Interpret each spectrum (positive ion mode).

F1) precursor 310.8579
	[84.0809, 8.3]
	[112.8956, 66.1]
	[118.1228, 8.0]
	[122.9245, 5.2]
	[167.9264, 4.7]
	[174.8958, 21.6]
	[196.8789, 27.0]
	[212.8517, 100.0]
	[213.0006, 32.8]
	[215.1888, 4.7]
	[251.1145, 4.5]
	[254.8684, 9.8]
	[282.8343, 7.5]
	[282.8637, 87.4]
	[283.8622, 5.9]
Likely inorganic or metal-containing ion. Observed at 17 s.

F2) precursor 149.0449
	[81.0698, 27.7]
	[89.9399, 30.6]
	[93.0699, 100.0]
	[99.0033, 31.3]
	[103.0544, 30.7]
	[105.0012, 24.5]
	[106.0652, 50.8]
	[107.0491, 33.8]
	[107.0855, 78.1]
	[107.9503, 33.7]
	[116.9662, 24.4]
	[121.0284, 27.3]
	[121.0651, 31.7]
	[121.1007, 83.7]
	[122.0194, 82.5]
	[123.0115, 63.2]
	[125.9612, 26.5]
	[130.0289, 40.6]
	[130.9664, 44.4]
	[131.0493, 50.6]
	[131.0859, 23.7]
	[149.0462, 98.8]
Unknown. Observed at 172 s.

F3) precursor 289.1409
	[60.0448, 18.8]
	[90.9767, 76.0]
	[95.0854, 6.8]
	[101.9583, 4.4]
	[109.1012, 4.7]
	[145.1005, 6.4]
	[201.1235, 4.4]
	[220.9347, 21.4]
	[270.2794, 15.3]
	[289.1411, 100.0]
Ion formula probably C15H22NaO4+. Possibly formed in the source. Much of the strong signal is not assigned to this ion. Observed at 347 s.

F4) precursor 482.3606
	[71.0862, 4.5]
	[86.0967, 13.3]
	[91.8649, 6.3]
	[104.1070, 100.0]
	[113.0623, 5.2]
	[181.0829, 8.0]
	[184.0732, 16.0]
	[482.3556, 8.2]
Likely the lipid LPC O-16:0 (C24H52NO6P, [M+H]+). Observed at 387 s.
Assigned peaks: 71.0862 C5H11+ | 86.0967 C5H12N+ | 104.1070 C5H14NO+ | 184.0732 C5H15NO4P+ | 482.3556 C24H53NO6P+ (precursor)

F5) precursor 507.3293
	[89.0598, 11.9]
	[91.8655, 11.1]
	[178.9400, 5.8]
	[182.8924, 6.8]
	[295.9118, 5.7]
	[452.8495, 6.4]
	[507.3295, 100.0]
Composition C27H48NaO7+; not identified further. This ion alone may not settle the call. Observed at 410 s.

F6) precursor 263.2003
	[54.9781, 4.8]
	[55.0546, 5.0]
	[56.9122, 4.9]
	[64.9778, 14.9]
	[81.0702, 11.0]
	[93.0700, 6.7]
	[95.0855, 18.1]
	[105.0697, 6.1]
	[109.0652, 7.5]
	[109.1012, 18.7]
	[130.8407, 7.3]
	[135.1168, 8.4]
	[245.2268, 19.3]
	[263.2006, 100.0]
Ion formula probably C17H27O2+. Observed at 450 s.
Assigned peaks: 55.0546 C4H7+ | 81.0702 C6H9+ (loss of C11H18O2) | 93.0700 C7H9+ (loss of C10H18O2) | 95.0855 C7H11+ (loss of C10H16O2) | 105.0697 C8H9+ (loss of C9H18O2) | 109.0652 C7H9O+ (loss of C10H18O) | 109.1012 C8H13+ (loss of C9H14O2) | 135.1168 C10H15+ (loss of C7H12O2) | 263.2006 C17H27O2+ (precursor)

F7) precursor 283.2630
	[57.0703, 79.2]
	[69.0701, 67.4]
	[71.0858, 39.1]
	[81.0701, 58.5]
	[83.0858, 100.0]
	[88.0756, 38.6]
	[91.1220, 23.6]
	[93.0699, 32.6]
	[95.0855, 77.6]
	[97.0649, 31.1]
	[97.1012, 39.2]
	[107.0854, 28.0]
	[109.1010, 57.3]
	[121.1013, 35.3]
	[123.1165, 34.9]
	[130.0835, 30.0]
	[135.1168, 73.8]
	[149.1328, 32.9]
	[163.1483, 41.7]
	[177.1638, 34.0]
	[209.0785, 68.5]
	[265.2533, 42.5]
Ion C18H35O2+, likely [M+H]+ of C18H34O2; structure open. Observed at 499 s.
Assigned peaks: 57.0703 C4H9+ | 69.0701 C5H9+ | 71.0858 C5H11+ | 81.0701 C6H9+ | 83.0858 C6H11+ | 93.0699 C7H9+ (loss of C11H26O2) | 95.0855 C7H11+ (loss of C11H24O2) | 97.0649 C6H9O+ (loss of C12H26O) | 97.1012 C7H13+ (loss of C11H22O2) | 107.0854 C8H11+ (loss of C10H24O2) | 109.1010 C8H13+ (loss of C10H22O2) | 121.1013 C9H13+ (loss of C9H22O2) | 123.1165 C9H15+ (loss of C9H20O2) | 135.1168 C10H15+ (loss of C8H20O2) | 149.1328 C11H17+ (loss of C7H18O2) | 265.2533 C18H33O+ (loss of H2O)

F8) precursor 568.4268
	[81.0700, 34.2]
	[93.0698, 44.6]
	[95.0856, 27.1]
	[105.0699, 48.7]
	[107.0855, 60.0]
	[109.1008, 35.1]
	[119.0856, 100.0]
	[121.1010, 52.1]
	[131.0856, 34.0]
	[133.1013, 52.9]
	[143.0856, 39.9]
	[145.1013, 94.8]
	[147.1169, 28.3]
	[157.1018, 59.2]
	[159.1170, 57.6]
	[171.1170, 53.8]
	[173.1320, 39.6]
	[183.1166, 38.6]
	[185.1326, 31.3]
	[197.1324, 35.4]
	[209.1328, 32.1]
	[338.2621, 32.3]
Fragments with one fitting formula: 173.1320 C13H17+, 171.1170 C13H15+, 159.1170 C12H15+, 147.1169 C11H15+, 145.1013 C11H13+, 143.0856 C11H11+, 133.1013 C10H13+, 131.0856 C10H11+, 121.1010 C9H13+, 119.0856 C9H11+, 109.1008 C8H13+, 107.0855 C8H11+, 105.0699 C8H9+, 95.0856 C7H11+, 93.0698 C7H9+, 81.0700 C6H9+. Observed at 533 s.

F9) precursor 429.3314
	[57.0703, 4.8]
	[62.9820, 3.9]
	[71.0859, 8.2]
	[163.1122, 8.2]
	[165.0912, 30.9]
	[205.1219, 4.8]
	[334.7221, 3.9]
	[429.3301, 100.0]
Formula candidates: C23H45N2O5+, score 0.45. Fragments with one fitting formula: 165.0912 C10H13O2+, 163.1122 C11H15O+, 71.0859 C5H11+, 57.0703 C4H9+. Observed at 573 s.

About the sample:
MS platform: Q Exactive
Method: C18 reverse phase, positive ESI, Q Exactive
Run type: pooled QC
Data set: SD Zoo - Rhino fecal samples 2019
Tags: Rhino, fecal
